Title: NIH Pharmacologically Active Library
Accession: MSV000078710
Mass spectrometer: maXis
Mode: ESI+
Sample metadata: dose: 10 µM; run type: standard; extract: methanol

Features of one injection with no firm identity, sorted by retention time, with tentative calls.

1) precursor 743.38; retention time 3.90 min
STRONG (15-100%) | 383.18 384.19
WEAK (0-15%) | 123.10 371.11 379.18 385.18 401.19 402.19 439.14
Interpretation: Ion formula probably C42H56NaO10+. (p = 0.81)

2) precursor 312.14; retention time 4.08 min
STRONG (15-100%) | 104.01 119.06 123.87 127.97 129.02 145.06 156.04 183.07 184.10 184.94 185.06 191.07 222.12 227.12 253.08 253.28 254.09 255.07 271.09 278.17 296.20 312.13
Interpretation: C12H18ClN7O, seen as [M+H]+; assigned to 5-(N,N-Hexamethylene)amiloride, N=C(N)NC(=O)c1nc(Cl)c(N2CCCCCC2)nc1N.

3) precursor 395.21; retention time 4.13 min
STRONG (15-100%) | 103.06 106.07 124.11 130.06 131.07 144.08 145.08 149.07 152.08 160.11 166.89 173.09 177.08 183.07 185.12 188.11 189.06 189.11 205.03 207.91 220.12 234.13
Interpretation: [M+H]+ of C24H27FN2O2, probably CC1(C)C(=O)N(CCN2CCC(C(=O)c3ccc(F)cc3)CC2)c2ccccc21. (p = 0.83).
Structure candidates for C24H27FN2O2 [M+H]+, most likely first: CC1(C)C(=O)N(CCN2CCC(C(=O)c3ccc(F)cc3)CC2)c2ccccc21 (0.83); other (0.17)
